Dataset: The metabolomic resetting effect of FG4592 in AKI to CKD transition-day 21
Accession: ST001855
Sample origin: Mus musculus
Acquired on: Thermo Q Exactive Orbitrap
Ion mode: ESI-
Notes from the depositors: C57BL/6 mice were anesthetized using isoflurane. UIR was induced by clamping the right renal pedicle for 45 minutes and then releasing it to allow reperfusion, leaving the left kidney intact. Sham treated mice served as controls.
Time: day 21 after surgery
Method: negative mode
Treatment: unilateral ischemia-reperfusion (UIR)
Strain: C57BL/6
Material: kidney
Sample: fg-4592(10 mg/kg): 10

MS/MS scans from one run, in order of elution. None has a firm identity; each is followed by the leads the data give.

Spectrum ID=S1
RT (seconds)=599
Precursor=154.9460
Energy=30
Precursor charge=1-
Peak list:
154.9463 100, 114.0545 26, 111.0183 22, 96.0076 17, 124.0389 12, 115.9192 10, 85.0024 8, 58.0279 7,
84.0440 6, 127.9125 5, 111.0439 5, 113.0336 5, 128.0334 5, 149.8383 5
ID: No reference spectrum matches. Formula: undetermined.

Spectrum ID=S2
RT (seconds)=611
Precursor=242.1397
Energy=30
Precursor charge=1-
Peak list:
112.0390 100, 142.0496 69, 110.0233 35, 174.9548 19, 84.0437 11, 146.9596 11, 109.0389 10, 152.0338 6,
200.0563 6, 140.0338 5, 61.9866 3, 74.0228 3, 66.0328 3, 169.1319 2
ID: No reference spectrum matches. Ranked ion formulas (unconfirmed): C12H20NO4- (62% of fragment height). Top candidate: [M-H]- of C12H21NO4. Under C12H20NO4-: assigned ions: 142.0496 C6H8NO3-, 140.0338 C6H6NO3-, 112.0390 C5H6NO2-, 110.0233 C5H4NO2-, 84.0437 C4H6NO-.

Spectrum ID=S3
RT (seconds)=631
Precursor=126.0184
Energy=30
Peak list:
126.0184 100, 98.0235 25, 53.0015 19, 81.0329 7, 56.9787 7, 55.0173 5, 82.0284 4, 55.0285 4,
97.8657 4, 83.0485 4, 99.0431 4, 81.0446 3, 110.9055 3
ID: Likely formula C5H5NO3 ([M-H]-, ion C5H4NO3-). (p = 0.76) The spectrum may be mixed.
Peak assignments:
- m/z 53.0015 C3HO- loss of C2H3NO2
- m/z 55.0173 C3H3O- loss of C2HNO2
- m/z 82.0284 C4H4NO- loss of CO2
- m/z 98.0235 C4H4NO2- loss of CO
- m/z 126.0184 C5H4NO3- (precursor)
